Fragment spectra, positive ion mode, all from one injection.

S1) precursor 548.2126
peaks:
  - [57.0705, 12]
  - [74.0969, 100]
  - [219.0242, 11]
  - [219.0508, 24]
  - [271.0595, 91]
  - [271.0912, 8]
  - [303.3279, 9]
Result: Low-mass fragments fit 74.0969 C4H12N+, 57.0705 C4H9+. tR 2.9 min.

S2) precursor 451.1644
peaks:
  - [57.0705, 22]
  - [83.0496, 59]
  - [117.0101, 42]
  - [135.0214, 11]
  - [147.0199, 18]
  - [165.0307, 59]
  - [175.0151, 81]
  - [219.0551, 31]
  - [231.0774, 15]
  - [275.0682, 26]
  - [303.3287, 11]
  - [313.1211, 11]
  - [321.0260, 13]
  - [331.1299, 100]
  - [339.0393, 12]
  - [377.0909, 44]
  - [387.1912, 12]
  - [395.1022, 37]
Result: Tentative composition C19H33O8P2+. tR 4.9 min.
Peak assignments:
395.1022: C15H25O8P2+ (C4H8 lost)
339.0393: C11H17O8P2+
313.1211: C15H22O5P+
219.0551: C5H17O5P2+
175.0151: C6H8O4P+
165.0307: C5H10O4P+
147.0199: C5H8O3P+
135.0214: C4H8O3P+
83.0496: C5H7O+
57.0705: C4H9+

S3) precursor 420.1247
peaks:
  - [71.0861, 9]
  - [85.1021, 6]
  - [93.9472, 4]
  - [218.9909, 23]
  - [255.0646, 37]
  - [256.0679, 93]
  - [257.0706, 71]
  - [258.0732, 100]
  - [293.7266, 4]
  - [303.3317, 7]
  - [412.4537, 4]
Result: Mass differences fit C6H10O5 to 258.0732. Low-mass fragments fit 71.0861 C5H11+. tR 2.0 min.

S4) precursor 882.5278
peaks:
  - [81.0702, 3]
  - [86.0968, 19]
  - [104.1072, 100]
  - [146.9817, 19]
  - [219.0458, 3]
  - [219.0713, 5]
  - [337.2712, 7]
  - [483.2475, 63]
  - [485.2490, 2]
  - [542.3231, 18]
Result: Low-mass fragments fit 104.1072 C5H14NO+, 86.0968 C5H12N+. Commonly read as 104.1072 (choline), though other structures fit. tR 5.2 min.

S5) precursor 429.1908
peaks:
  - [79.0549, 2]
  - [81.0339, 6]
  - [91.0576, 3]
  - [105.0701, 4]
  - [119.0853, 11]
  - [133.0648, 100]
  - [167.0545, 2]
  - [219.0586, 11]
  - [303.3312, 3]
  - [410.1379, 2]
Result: Tentative composition C24H29O7+. tR 4.3 min.
Peak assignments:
133.0648: C9H9O+
119.0853: C9H11+
105.0701: C8H9+
81.0339: C5H5O+

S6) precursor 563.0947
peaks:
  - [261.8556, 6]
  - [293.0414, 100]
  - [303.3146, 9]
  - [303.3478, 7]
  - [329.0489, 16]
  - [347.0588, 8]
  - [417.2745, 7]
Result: Ion formula C30H20NaO10+; adduct and structure open. tR 3.6 min.

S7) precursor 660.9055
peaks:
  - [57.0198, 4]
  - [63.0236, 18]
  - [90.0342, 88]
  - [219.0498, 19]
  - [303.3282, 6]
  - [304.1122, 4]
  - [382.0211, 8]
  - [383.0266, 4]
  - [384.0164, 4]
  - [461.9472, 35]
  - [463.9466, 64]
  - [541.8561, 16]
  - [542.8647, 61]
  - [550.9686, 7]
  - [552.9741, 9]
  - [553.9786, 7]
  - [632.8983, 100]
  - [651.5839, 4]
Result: Reads as inorganic or metal-containing ion. tR 4.9 min.

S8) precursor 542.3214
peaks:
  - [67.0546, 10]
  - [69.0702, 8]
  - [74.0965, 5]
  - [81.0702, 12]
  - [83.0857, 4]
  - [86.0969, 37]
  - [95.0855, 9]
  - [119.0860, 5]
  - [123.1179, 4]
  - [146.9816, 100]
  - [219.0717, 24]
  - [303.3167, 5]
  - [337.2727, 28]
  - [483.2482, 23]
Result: Probably LPC 18:2, C26H50NO7P, as [M+Na]+. tR 5.1 min.
Peak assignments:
483.2482: C23H41NaO7P+ (C3H9N lost)
337.2727: C19H38NaO3+
146.9816: C2H5NaO4P+
119.0860: C9H11+
95.0855: C7H11+
86.0969: C5H12N+
83.0857: C6H11+
81.0702: C6H9+
74.0965: C4H12N+
69.0702: C5H9+
67.0546: C5H7+

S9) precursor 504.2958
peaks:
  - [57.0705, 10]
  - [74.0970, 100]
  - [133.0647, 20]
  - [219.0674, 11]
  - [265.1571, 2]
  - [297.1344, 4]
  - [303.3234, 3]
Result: Low-mass fragments fit 133.0647 C9H9O+, 74.0970 C4H12N+, 57.0705 C4H9+. tR 4.5 min.

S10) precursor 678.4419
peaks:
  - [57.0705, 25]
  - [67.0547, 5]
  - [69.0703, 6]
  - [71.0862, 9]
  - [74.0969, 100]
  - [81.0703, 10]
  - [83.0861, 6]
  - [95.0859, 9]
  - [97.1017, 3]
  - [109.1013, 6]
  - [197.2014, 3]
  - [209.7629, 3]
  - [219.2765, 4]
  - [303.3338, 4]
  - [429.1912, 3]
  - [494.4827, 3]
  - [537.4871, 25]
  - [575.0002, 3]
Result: Low-mass fragments fit 109.1013 C8H13+, 95.0859 C7H11+, 83.0861 C6H11+, 81.0703 C6H9+, 74.0969 C4H12N+, 71.0862 C5H11+, 69.0703 C5H9+. tR 5.3 min.

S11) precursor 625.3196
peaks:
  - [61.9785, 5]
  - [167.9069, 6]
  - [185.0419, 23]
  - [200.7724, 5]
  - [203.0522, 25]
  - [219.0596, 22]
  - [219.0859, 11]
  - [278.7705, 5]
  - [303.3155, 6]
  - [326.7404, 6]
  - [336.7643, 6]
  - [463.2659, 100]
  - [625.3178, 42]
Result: Ion formula C30H50NaO12+; adduct and structure open. tR 5.0 min.

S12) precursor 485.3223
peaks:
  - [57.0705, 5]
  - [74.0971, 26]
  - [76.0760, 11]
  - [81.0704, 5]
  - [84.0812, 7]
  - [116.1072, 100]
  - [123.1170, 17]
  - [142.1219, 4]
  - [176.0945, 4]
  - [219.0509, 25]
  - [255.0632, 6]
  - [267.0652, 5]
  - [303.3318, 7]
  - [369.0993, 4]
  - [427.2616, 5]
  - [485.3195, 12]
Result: Tentative composition C25H45N2O7+. tR 3.5 min.
Peak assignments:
485.3195: precursor
219.0509: C8H11O7+
123.1170: C9H15+
116.1072: C6H14NO+
84.0812: C5H10N+
81.0704: C6H9+
76.0760: C3H10NO+
74.0971: C4H12N+
57.0705: C4H9+

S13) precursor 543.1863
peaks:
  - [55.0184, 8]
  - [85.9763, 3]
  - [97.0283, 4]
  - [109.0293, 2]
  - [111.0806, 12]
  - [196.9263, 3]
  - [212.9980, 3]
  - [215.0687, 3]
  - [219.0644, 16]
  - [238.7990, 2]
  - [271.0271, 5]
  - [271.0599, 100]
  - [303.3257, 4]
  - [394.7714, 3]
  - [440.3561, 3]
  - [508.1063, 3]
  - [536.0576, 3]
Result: Low-mass fragments fit 111.0806 C7H11O+, 55.0184 C3H3O+. tR 4.3 min.

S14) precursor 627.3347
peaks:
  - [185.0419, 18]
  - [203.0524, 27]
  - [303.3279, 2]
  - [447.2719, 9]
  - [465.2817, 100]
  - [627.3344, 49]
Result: C30H52NaO12+; most likely C30H52O12 as [M+Na]+. No structure assigned. tR 5.3 min.

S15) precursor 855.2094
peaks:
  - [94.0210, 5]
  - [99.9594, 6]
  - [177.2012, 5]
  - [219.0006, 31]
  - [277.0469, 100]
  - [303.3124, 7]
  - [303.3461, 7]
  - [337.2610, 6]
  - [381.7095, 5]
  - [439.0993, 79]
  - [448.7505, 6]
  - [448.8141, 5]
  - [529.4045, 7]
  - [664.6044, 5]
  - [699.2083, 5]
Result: Tentative composition C42H40NaO18+. tR 2.1 min.

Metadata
Acquired on: Q Exactive HF
Sample: method: high mass range acquisition; run type: medium control
Project: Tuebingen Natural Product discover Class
